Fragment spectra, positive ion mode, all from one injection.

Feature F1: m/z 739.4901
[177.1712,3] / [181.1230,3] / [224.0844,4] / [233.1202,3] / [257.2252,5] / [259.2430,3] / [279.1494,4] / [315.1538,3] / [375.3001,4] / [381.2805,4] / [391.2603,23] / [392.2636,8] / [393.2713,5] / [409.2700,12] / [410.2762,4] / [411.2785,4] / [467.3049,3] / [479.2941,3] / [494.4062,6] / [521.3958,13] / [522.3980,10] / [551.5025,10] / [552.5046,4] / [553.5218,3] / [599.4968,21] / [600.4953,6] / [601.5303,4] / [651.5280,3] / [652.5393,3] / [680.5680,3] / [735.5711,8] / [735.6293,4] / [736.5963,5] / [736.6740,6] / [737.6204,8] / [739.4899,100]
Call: Best ion formula, uncertain: C41H72O9P+. This ion alone may not settle the call. It comes off at 11.0 min.

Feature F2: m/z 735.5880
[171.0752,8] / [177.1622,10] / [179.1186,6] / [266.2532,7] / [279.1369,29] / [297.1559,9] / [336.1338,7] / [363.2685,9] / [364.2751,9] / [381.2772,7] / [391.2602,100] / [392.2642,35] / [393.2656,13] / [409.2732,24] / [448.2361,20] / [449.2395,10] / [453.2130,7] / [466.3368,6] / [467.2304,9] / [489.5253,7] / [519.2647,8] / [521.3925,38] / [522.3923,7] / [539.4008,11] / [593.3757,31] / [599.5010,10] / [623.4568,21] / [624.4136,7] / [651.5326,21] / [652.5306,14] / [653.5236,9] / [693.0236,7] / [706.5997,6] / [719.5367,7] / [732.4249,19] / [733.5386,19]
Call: Best ion formula, uncertain: C43H79N2O7+. It comes off at 10.8 min.
Peaks:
  179.1186 = C10H15N2O+
  279.1369 = C19H19O2+
  363.2685 = C26H35O+
  381.2772 = C26H37O2+
  391.2602 = C22H35N2O4+
  521.3925 = C30H53N2O5+
  652.5306 = C42H70NO4+
  653.5236 = C41H69N2O4+

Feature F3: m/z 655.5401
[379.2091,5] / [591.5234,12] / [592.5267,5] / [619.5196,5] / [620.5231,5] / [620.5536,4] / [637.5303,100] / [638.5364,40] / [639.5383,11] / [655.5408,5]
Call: Best ion formula, uncertain: C41H71N2O4+. It comes off at 11.2 min.
Peaks:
  591.5234 = C40H67N2O+
  619.5196 = C41H67N2O2+
  637.5303 = C41H69N2O3+
  655.5408 = C41H71N2O4+ (precursor)

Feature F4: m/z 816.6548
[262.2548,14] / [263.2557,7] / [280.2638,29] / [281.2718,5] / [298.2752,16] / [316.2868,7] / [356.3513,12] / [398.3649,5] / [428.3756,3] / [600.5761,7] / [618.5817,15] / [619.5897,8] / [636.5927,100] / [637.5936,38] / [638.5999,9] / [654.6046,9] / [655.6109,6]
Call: Tentatively the lipid HexCer 40:1;O4 (C46H89NO10, [M+H]+). It comes off at 10.8 min.
Peaks:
  280.2638 = C18H34NO+
  298.2752 = C18H36NO2+
  356.3513 = C22H46NO2+
  618.5817 = C40H76NO3+
  636.5927 = C40H78NO4+
  654.6046 = C40H80NO5+

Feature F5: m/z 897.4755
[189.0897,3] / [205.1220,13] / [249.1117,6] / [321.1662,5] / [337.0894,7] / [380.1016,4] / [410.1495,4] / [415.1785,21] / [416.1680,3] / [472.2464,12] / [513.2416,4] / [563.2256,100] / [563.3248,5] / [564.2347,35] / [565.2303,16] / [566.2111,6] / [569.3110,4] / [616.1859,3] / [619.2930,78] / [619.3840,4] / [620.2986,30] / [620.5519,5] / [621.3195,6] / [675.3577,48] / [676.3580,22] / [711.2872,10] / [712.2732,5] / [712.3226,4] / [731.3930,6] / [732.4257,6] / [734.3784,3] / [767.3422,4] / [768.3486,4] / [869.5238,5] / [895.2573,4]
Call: Best ion formula, uncertain: C53H69O12+. It comes off at 10.8 min.
Peaks:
  205.1220 = C13H17O2+
  249.1117 = C14H17O4+
  472.2464 = C27H36O7+•
  563.2256 = C32H35O9+
  564.2347 = C32H36O9+•
  569.3110 = C33H45O8+
  619.3840 = C35H55O9+
  621.3195 = C40H45O6+
  676.3580 = C40H52O9+•
  731.3930 = C47H55O7+
  767.3422 = C45H51O11+
Structure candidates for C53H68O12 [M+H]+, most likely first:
  CC(C)(C)c1cc(CCC(=O)OCC(COC(=O)CCc2ccc(O)cc2)(COC(=O)CCc2ccc(O)cc2)COC(=O)CCc2cc(C(C)(C)C)c(O)c(C(C)(C)C)c2)ccc1O (in silico): 0.14
  other: 0.86

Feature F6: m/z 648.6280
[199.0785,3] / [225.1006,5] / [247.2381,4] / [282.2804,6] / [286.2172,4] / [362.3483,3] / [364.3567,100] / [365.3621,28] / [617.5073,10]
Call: Best ion formula, uncertain: C42H82NO3+. It comes off at 11.4 min.
Peaks:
  364.3567 = C24H46NO+

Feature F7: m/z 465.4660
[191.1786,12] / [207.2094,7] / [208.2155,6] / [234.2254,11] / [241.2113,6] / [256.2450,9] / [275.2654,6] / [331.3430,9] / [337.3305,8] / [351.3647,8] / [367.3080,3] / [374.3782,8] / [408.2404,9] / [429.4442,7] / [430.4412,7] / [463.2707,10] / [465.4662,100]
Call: Best ion formula, uncertain: C31H61O2+. It comes off at 11.2 min.

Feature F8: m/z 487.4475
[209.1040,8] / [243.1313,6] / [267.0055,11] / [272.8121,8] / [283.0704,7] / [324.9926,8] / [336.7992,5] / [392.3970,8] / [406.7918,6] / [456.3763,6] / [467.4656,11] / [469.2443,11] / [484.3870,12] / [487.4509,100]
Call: Best ion formula, uncertain: C31H60NaO2+. This ion alone may not settle the call. It comes off at 11.2 min.

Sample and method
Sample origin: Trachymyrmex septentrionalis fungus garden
Mass spectrometer: maXis
This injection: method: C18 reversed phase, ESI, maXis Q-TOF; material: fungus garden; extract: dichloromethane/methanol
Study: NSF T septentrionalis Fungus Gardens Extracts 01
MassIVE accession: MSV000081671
